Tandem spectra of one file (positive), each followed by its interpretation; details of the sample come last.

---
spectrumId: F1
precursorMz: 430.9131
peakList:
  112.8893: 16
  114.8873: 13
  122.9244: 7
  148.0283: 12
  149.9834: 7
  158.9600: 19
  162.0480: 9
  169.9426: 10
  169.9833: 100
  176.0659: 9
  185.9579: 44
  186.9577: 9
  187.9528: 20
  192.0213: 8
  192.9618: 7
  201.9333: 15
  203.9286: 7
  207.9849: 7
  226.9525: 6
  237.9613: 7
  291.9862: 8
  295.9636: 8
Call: Reads as salt cluster ion (C6O6F9Na4+). This scan alone may not settle the call. Estimated probability 0.93. RT = 0.2 min

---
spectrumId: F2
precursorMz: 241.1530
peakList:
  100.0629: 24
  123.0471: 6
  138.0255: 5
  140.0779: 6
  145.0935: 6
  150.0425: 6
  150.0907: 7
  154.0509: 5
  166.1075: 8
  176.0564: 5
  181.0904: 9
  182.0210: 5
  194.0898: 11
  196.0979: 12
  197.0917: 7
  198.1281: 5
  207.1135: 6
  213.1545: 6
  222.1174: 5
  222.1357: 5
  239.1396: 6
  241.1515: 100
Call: Losses from the precursor: C3H9NO2 to 150.0907. RT = 0.5 min

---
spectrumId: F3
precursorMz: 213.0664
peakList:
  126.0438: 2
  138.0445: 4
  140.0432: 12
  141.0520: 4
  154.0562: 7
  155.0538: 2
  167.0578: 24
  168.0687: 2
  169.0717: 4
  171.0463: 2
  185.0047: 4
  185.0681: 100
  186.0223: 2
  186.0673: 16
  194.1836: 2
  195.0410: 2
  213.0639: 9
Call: Reads as calcium adduct ion (CaC8H15NO3+). Estimated probability 0.62. RT = 2.5 min

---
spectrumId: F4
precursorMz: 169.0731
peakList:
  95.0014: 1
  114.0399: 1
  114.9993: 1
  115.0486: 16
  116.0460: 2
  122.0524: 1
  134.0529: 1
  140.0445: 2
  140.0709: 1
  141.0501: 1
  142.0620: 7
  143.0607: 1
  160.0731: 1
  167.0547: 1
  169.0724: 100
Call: Candidate ion formulas, none certain: C6H9N4O2+ (61% of fragment height). Losses from the precursor: HCN to 142.0620. RT = 2.6 min

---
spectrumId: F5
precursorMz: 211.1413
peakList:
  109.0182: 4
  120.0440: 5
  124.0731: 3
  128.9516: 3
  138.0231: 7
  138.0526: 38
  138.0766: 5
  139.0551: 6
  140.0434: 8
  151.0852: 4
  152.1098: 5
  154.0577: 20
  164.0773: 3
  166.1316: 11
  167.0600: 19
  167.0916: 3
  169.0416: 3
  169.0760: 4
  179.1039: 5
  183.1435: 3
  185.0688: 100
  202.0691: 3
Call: Composition C11H19N2O2+; not identified further. This scan alone may not settle the call. Some main peaks are unassigned, so the spectrum may be mixed. RT = 2.7 min

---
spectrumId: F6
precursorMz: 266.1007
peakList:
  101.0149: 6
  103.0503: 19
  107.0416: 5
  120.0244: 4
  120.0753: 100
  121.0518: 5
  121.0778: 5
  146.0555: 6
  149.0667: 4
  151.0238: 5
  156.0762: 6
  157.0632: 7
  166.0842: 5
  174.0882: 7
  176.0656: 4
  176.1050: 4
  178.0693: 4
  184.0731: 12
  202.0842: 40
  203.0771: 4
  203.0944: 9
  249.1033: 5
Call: Tentative composition C13H16NO5+. This scan alone may not settle the call. Some main peaks are unassigned, so the spectrum may be mixed. RT = 2.9 min

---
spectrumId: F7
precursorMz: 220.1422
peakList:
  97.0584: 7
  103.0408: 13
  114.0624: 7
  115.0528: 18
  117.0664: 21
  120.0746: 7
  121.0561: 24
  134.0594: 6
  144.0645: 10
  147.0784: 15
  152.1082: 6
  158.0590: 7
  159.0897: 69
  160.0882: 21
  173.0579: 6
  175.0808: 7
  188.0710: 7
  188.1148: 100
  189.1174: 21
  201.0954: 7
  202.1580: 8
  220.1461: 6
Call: Losses from the precursor: CH4O to 188.1148. Small ions: 152.1082 C9H14NO+. RT = 3.0 min

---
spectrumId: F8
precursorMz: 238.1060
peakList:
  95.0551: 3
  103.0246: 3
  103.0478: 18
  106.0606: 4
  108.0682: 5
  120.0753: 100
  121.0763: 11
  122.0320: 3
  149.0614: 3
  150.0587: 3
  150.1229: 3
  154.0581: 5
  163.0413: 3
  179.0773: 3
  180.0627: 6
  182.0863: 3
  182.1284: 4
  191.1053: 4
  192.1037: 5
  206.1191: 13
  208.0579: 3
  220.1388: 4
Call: Composition C12H16NO4+; not identified further. This scan alone may not settle the call. Some main peaks are unassigned, so the spectrum may be mixed. RT = 3.0 min

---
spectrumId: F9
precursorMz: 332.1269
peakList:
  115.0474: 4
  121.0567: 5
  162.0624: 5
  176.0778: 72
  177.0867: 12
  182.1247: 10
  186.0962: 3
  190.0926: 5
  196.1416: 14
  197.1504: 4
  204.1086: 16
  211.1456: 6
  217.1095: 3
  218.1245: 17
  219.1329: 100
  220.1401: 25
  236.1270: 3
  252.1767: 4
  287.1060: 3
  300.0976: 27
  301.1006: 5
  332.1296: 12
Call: Unknown. RT = 3.3 min

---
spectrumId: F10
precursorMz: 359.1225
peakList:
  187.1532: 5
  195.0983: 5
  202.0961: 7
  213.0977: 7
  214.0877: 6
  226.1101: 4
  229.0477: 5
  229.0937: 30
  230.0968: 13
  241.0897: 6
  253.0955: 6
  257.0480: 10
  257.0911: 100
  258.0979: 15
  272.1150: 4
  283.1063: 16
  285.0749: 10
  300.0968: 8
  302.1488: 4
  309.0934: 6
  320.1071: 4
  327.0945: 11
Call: Candidate ion formulas, none certain: C18H19N2O6+ (86% of fragment height). If right, neutral C18H18N2O6, [M+H]+. Under C18H19N2O6+: fragment formulas: 327.0945 C17H15N2O5+, 285.0749 C16H13O5+, 283.1063 C16H15N2O3+, 257.0911 C14H13N2O3+, 253.0955 C15H13N2O2+, 229.0477 C13H9O4+, 214.0877 C13H12NO2+. Losses from the precursor: CH4O to 327.0945. RT = 3.3 min

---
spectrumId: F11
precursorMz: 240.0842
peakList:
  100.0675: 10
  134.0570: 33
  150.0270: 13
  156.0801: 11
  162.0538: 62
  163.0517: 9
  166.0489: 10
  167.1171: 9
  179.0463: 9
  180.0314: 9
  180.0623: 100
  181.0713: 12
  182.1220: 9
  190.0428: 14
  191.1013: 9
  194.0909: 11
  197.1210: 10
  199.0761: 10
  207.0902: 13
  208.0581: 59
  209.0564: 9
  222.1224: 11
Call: Composition C11H14NO5+; not identified further. This scan alone may not settle the call. RT = 3.3 min

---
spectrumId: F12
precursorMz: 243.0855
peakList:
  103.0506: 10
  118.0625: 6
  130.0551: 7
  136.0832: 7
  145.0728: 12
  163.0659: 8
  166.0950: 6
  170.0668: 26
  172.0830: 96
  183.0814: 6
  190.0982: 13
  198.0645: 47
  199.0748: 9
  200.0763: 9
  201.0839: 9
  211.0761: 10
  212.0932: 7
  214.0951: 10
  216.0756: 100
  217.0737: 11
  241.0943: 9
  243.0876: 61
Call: Composition C12H11N4O2+; not identified further. This scan alone may not settle the call. RT = 3.4 min

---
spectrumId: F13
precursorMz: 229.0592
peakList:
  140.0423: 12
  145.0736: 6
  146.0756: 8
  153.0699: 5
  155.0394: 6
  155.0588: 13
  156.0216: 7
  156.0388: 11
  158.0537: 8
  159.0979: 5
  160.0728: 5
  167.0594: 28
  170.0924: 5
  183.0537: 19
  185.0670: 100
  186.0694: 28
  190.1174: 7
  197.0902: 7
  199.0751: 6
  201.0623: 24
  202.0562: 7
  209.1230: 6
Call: Composition C12H9N2O3+; not identified further. This scan alone may not settle the call. RT = 3.6 min

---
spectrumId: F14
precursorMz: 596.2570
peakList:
  126.0184: 100  # C5H4NO3+
  148.0003: 56
  159.1129: 31
  161.1315: 21  # C12H17+
  185.1293: 21
  208.0646: 26  # C7H14NO4S+
  253.1919: 93
  258.0403: 22
  270.0709: 31
  288.0865: 89
  319.2335: 24
  337.2514: 47  # C24H33O+
  338.2538: 22
  355.2606: 47  # C24H35O2+
  462.2676: 58
  469.2889: 52
  480.2774: 43
  540.2759: 62
  541.2910: 23
  558.2869: 24
  576.3101: 27
  594.3043: 36
Call: Tentative composition C26H46NO10S2+. Estimated probability 0.58. RT = 3.7 min.
Structure candidates for C26H45NO10S2 [M+H]+, most likely first: 3-Sulfocholyltaurine, CC(CCC(=O)NCCS(=O)(=O)O)C1CCC2C3C(O)CC4CC(OS(=O)(=O)O)CCC4(C)C3CC(O)C12C: 7%; CC(CCC(=O)NCCS(=O)(=O)O)C1CCC2C3C(OS(=O)(=O)O)C(O)C4CC(O)CCC4(C)C3CCC12C: 3%; not listed: 90%

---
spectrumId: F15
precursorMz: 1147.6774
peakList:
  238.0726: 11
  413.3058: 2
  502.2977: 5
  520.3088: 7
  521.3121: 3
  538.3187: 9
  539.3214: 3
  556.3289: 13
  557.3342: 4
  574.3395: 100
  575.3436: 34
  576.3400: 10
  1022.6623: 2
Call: Composition C58H103N2O16S2+; not identified further. Some main peaks are unassigned, so the spectrum may be mixed. RT = 3.9 min

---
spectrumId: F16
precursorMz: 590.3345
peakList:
  126.0175: 100  # C5H4NO3+
  209.1289: 29
  220.0590: 30  # C11H10NO4+
  238.0728: 53
  248.0918: 45  # C13H14NO4+
  249.1616: 41  # C19H21+
  251.1784: 76  # C19H23+
  253.1917: 44
  265.1564: 35  # C19H21O+
  267.1732: 70  # C19H23O+
  269.1845: 63
  287.2000: 61  # C19H27O2+
  363.2660: 29  # C26H35O+
  375.2686: 43
  391.2625: 50
  393.2726: 62
  409.2695: 27  # C27H37O3+
  500.2785: 47
  516.2794: 34
  518.2886: 69
  534.2888: 26
  536.3065: 41  # C29H46NO6S+ (3 H2O lost)
Call: Likely formula C29H51NO9S ([M+H]+, ion C29H52NO9S+). Likely class: Steroids and steroid derivatives. This scan alone may not settle the call. Estimated probability 0.92. RT = 3.9 min

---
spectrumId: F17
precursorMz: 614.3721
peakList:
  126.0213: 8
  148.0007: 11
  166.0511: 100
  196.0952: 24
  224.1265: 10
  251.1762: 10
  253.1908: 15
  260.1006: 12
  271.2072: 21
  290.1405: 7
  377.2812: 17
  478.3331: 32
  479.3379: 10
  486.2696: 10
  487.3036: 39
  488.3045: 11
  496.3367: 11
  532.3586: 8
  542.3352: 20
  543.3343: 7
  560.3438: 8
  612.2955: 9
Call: Tentative composition C32H54NO10+. The selected precursor is its M+2 isotope peak. Estimated probability 0.58. RT = 3.9 min

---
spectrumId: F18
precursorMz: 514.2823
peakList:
  126.0181: 26  # C5H4NO3+
  145.0960: 20
  157.0988: 17
  183.1114: 16
  185.1336: 18  # C14H17+
  197.1314: 16  # C15H17+
  208.0639: 28  # C7H14NO4S+
  209.1276: 21
  211.1428: 17
  213.1591: 24
  225.1594: 26
  227.1382: 21
  235.1514: 16
  251.1743: 18
  253.1573: 24  # C18H21O+
  253.1924: 18
  317.2258: 27  # C24H29+
  335.2355: 100  # C24H31O+
  336.2355: 24
  353.2412: 44
  460.2559: 45
  478.2483: 26
Call: Likely formula C26H43NO7S ([M+H]+, ion C26H44NO7S+). Likely class: Steroids and steroid derivatives. Estimated probability 0.89. RT = 4.0 min.
Structure candidates for C26H43NO7S [M+H]+, most likely first: 7-oxo-taurodeoxycholate, CC(CCC(=O)NCCS(=O)(=O)O)C1CCC2C3C(=O)CC4CC(O)CCC4(C)C3CC(O)C12C: 49%; CC(CCC(=O)NCCS(=O)(=O)O)C1CCC23C4C(CC(O)C12C)C1(C)CCC(O)CC1CC43O: 3%; not listed: 48%

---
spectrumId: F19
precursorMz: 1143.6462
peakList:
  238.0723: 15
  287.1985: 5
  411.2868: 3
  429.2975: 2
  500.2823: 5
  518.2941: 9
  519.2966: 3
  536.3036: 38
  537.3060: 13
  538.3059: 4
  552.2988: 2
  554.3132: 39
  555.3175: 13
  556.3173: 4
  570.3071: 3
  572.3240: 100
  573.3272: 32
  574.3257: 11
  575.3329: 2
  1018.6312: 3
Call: Tentative composition C58H99N2O16S2+. Another ion of the same compound would help confirm this. Some main peaks are unassigned, so the spectrum may be mixed. RT = 4.0 min

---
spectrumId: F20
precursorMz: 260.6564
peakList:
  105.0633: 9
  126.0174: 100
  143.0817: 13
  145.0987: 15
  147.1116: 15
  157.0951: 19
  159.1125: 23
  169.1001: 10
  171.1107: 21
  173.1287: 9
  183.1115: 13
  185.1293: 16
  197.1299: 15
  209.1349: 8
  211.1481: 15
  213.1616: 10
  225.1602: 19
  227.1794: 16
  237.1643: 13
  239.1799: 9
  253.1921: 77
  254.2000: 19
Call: No annotation. RT = 4.1 min

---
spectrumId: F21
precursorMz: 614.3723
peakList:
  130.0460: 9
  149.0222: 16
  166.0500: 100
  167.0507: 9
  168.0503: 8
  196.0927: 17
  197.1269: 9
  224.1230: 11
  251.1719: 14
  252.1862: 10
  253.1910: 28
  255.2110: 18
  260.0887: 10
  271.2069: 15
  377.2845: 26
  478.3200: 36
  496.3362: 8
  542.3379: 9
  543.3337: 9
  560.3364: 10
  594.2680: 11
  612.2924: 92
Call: Likely formula C32H53NO10 ([M+H]+, ion C32H54NO10+). The selected precursor is its M+2 isotope peak. Estimated probability 0.71. RT = 4.5 min

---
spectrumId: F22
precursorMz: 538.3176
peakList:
  126.0175: 59  # C5H4NO3+
  145.0969: 44
  159.1129: 28
  187.1442: 22
  199.1466: 31  # C15H19+
  208.0568: 24
  213.1626: 46  # C16H21+
  227.1744: 36
  236.0587: 43  # C8H14NO5S+
  250.1080: 33
  251.1795: 32  # C19H23+
  253.1929: 73
  255.2087: 76  # C19H27+
  256.2126: 25
  269.1875: 30  # C19H25O+
  377.2834: 41
  379.2990: 24
  395.2890: 100
  396.2930: 27
  502.3041: 30
  504.3054: 31
  520.3059: 32  # C29H46NO5S+ (H2O lost)
Call: Composition C29H48NO6S+; not identified further. Likely class: Steroids and steroid derivatives. Estimated probability 0.95. RT = 4.5 min

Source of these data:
Source given for the study: animalia
Mass spectrometer: maXis
Preparation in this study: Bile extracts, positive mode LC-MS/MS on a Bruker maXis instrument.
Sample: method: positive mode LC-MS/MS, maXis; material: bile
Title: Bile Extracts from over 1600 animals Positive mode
